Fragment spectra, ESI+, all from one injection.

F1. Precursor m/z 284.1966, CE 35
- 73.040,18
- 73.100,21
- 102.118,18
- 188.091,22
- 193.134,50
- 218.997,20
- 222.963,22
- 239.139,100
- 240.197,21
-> Ion formula probably C14H26N3O3+. A better scan would help confirm this. (p = 0.84). Retention time: 47 s.
Peaks: 73.040 C2H5N2O+; 193.134 C11H17N2O+; 239.139 C12H19N2O3+

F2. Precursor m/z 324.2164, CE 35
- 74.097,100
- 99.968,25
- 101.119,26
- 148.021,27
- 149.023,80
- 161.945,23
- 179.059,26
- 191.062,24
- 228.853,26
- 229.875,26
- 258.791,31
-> The ion is C18H30NO4+. Retention time: 39 s.

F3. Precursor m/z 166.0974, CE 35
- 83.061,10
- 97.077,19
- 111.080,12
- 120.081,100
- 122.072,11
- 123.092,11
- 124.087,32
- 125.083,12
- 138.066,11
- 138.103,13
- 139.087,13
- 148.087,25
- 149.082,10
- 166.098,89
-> Ion formula probably C8H12N3O+. (p = 0.90) The spectrum may be mixed. Retention time: 46 s.
Peaks: 83.061 C4H7N2+; 97.077 C5H9N2+; 122.072 C6H8N3+; 123.092 C7H11N2+; 124.087 C6H10N3+; 138.066 C6H8N3O+; 138.103 C7H12N3+; 139.087 C7H11N2O+; 148.087 C8H10N3+; 166.098 C8H12N3O+ precursor

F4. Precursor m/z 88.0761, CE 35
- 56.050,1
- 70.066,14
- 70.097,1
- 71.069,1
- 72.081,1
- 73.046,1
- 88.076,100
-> Losses from the precursor: H2O to 70.066. Small ions: 72.081 C4H10N+, 70.066 C4H8N+. Retention time: 43 s.

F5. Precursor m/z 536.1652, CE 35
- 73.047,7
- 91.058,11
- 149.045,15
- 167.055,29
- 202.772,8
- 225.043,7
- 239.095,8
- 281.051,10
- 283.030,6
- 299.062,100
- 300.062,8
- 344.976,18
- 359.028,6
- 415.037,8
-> Likely siloxane background ion. (p = 0.95). Retention time: 41 s.

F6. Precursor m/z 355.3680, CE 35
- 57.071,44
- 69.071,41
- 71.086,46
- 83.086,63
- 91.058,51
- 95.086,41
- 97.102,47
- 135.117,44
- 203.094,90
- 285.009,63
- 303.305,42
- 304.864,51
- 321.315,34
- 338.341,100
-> C22H47N2O+; most likely C22H43NO as [M+NH4]+. No structure assigned. (p = 0.74). Retention time: 48 s.
Peaks: 57.071 C4H9+; 69.071 C5H9+; 71.086 C5H11+; 83.086 C6H11+; 95.086 C7H11+; 97.102 C7H13+; 135.117 C10H15+; 338.341 C22H44NO+

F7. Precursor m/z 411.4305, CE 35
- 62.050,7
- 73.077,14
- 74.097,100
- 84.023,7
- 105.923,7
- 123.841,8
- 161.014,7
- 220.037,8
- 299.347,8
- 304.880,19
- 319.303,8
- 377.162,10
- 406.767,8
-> Small ions: 74.097 C4H12N+, 73.077 C3H9N2+. Tentative formulas, best first: C26H55N2O+ (score 0.49, explains 30%). Retention time: 48 s.

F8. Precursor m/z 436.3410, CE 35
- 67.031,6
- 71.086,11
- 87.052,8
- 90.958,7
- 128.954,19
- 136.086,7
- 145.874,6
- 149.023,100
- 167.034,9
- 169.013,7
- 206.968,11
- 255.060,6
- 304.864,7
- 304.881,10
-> Ion formula probably C26H46NO4+. (p = 0.62). Retention time: 39 s.
Candidates for C26H42O4 [M+NH4]+, with the chance of each: Dinonyl phthalate, CCCCCCCCCOC(=O)c1ccccc1C(=O)OCCCCCCCCC, p=0.13; Octyl decyl phthalate, CCCCCCCCCCOC(=O)c1ccccc1C(=O)OCCCCCCCC, p=0.04; 2-octadecoxycarbonylbenzoic acid, CCCCCCCCCCCCCCCCCCOC(=O)c1ccccc1C(=O)O, p=0.03; not listed, p=0.80
Peaks: 71.086 C5H11+; 149.023 C8H5O3+; 167.034 C8H7O4+

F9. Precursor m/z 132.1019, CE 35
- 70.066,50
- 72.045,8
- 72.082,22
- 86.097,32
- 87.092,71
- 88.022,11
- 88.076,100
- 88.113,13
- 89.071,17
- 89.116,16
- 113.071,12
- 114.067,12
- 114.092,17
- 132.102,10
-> C6H14NO2+; most likely C6H13NO2 as [M+H]+. No structure assigned. (p = 0.82). Retention time: 44 s.
Candidates for C6H13NO2 [M+H]+, with the chance of each: 4-(2-Hydroxyethyl)morpholine, OCCN1CCOCC1, p=0.13; not listed, p=0.87
Peaks: 70.066 C4H8N+; 72.045 C3H6NO+; 72.082 C4H10N+; 86.097 C5H12N+; 88.076 C4H10NO+; 88.113 C5H14N+; 114.092 C6H12NO+; 132.102 C6H14NO2+ precursor

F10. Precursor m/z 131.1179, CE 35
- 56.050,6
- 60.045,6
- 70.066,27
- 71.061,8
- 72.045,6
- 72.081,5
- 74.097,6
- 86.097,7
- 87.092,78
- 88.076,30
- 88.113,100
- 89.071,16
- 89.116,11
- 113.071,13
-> C6H15N2O+; most likely C6H14N2O as [M+H]+. No structure assigned. (p = 0.85). Retention time: 44 s.
Peaks: 56.050 C3H6N+; 60.045 C2H6NO+; 70.066 C4H8N+; 71.061 C3H7N2+; 72.045 C3H6NO+; 72.081 C4H10N+; 74.097 C4H12N+; 86.097 C5H12N+; 87.092 C4H11N2+; 88.076 C4H10NO+; 88.113 C5H14N+; 89.071 C3H9N2O+

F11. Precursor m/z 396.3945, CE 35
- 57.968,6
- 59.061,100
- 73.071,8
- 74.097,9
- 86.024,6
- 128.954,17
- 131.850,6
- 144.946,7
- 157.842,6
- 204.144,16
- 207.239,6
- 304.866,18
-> Ion formula probably C24H50N3O+. Another ion of the same compound would help confirm this. (p = 0.83). Retention time: 39 s.
Peaks: 59.061 C2H7N2+; 74.097 C4H12N+

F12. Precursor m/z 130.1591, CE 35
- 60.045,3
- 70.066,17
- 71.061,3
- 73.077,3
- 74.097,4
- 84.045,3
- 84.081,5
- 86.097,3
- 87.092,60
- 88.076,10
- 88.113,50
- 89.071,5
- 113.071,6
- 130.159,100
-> The ion is C8H20N+. Retention time: 38 s.

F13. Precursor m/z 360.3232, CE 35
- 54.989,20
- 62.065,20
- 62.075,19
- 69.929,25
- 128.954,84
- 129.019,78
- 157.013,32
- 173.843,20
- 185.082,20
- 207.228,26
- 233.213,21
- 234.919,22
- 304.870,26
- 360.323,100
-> Ion formula probably C22H43NNaO+. Another ion of the same compound would help confirm this. Some main peaks are unassigned, so the spectrum may be mixed. Retention time: 38 s.

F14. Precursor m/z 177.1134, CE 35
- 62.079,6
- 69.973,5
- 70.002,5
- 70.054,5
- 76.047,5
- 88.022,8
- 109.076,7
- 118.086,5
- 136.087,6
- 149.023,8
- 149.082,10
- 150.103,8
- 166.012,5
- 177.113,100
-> Ion formula probably C9H13N4+. A better scan would help confirm this. Retention time: 47 s.

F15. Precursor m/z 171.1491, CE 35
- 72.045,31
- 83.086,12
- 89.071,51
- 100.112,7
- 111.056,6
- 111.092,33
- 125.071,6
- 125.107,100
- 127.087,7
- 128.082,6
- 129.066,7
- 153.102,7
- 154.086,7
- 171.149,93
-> C9H19N2O+; most likely C9H18N2O as [M+H]+. No structure assigned. (p = 0.84) The spectrum may be mixed. Retention time: 46 s.
Peaks: 72.045 C3H6NO+; 83.086 C6H11+; 89.071 C3H9N2O+; 100.112 C6H14N+; 111.092 C6H11N2+; 125.107 C7H13N2+; 127.087 C6H11N2O+; 171.149 C9H19N2O+ precursor

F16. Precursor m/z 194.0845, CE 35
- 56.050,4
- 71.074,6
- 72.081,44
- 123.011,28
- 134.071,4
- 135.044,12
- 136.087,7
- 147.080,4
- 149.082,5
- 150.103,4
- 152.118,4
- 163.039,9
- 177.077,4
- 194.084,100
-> Small ions: 72.081 C4H10N+. Retention time: 46 s.

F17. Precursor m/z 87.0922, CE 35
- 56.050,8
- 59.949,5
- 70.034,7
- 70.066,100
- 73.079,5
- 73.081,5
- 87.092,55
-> Losses from the precursor: NH3 to 70.066. Small ions: 70.066 C4H8N+. Retention time: 47 s.

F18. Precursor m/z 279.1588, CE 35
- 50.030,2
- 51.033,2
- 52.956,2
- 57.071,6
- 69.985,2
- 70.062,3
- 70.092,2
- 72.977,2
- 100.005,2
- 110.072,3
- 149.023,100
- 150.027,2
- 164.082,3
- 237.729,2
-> C16H23O4+; most likely C16H22O4 as [M+H]+. No structure assigned. A better scan would help confirm this. (p = 0.90). Retention time: 40 s.
Candidates for C16H22O4 [M+H]+, with the chance of each: Dibutyl phthalate, CCCCOC(=O)c1ccccc1C(=O)OCCCC, p=0.47; Diisobutyl phthalate, CC(C)COC(=O)c1ccccc1C(=O)OCC(C)C, p=0.14; MEHP, CCCCC(CC)COC(=O)c1ccccc1C(=O)O, p=0.05; not listed, p=0.34
Peaks: 57.071 C4H9+; 149.023 C8H5O3+

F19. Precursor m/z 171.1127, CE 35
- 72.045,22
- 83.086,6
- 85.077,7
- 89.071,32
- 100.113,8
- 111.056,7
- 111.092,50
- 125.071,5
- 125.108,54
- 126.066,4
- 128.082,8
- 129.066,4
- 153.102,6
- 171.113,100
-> C8H15N2O2+; most likely C8H14N2O2 as [M+H]+. No structure assigned. (p = 0.84) The spectrum may be mixed. Retention time: 40 s.
Peaks: 72.045 C3H6NO+; 83.086 C6H11+; 85.077 C4H9N2+; 89.071 C3H9N2O+; 100.113 C6H14N+; 111.056 C5H7N2O+; 111.092 C6H11N2+; 125.071 C6H9N2O+; 125.108 C7H13N2+; 129.066 C5H9N2O2+; 153.102 C8H13N2O+; 171.113 C8H15N2O2+ precursor

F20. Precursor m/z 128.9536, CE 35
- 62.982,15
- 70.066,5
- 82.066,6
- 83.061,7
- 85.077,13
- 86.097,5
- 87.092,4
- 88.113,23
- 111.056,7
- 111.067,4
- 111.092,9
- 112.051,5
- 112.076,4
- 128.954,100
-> Not annotated. Retention time: 47 s.

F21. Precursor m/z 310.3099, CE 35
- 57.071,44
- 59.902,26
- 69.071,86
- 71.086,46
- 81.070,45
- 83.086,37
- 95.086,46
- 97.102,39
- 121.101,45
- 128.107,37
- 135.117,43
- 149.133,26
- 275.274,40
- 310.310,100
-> Tentatively the lipid FA 20:1 amide (C20H39NO, [M+H]+). (p = 0.57). Retention time: 44 s.
Peaks: 57.071 C4H9+; 69.071 C5H9+; 71.086 C5H11+; 81.070 C6H9+; 83.086 C6H11+; 95.086 C7H11+; 97.102 C7H13+; 121.101 C9H13+; 128.107 C7H14NO+; 135.117 C10H15+; 149.133 C11H17+; 275.274 C20H35+; 310.310 C20H40NO+ precursor

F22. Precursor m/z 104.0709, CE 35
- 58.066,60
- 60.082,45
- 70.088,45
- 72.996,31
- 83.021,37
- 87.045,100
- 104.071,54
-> Ion formula probably C4H10NO2+. (p = 0.85). Retention time: 35 s.
Candidates, with the chance of each: gamma-Butyrolactone, O=C1CCCO1 as [M+NH4]+, p=0.30; Methyl L-alaninate, COC(=O)C(C)N as [M+H]+, p=0.03; not listed, p=0.67
Peaks: 58.066 C3H8N+; 60.082 C3H10N+; 87.045 C4H7O2+; 104.071 C4H10NO2+ precursor

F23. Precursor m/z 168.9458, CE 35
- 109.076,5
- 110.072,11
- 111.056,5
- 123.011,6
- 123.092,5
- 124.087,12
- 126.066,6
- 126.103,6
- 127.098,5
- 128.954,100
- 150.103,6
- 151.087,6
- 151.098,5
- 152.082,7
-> Unknown. The spectrum may be mixed. Retention time: 47 s.

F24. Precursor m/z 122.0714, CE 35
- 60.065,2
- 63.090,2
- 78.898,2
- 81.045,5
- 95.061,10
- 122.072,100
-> Ion formula probably C6H8N3+. (p = 0.74). Retention time: 46 s.
Peaks: 81.045 C4H5N2+; 95.061 C5H7N2+; 122.072 C6H8N3+ precursor

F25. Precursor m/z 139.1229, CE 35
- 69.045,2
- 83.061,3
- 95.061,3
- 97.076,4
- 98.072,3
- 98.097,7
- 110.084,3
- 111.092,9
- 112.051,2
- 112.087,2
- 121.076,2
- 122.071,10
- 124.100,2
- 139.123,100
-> Ion formula probably C8H15N2+. Retention time: 43 s.

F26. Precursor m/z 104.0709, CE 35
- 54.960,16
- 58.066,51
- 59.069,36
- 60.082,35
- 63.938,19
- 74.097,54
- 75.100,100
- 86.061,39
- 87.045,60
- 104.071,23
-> C4H10NO2+; most likely C4H9NO2 as [M+H]+. No structure assigned. Retention time: 46 s.

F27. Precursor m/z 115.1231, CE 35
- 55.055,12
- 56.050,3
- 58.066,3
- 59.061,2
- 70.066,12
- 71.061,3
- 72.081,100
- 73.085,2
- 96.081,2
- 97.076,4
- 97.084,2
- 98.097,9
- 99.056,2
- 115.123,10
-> C6H15N2+; most likely C6H14N2 as [M+H]+. No structure assigned. (p = 0.84). Retention time: 43 s.
Peaks: 55.055 C4H7+; 70.066 C4H8N+; 72.081 C4H10N+; 98.097 C6H12N+; 115.123 C6H15N2+ precursor

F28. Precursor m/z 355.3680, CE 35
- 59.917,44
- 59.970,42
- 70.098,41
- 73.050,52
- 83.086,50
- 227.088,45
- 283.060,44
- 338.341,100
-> Ion formula probably C22H47N2O+. Some main peaks are unassigned, so the spectrum may be mixed. Retention time: 38 s.

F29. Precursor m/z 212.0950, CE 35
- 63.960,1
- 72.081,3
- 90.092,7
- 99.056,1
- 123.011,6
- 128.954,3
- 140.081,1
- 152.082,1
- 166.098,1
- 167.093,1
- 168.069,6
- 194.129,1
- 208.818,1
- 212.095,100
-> The ion is C7H18NO4S+. A better scan would help confirm this. (p = 0.93). Retention time: 46 s.
Candidates for C7H17NO4S [M+H]+, with the chance of each: C[N+](C)(CCO)CCCS(=O)(=O)[O-], p=0.30; not listed, p=0.70
Peaks: 72.081 C4H10N+; 90.092 C4H12NO+; 123.011 C3H7O3S+; 168.069 C5H14NO3S+; 212.095 C7H18NO4S+ precursor

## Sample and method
Organism or sample type: Bacteroides fragilis
Acquired on: Thermo Q-Exactive HF
Time: 24 h
Strain: ATCC 25285
Method: HILIC-HRMS
Treatment: 13C-labelled inulin tracer
Material: microbial cells
Sample: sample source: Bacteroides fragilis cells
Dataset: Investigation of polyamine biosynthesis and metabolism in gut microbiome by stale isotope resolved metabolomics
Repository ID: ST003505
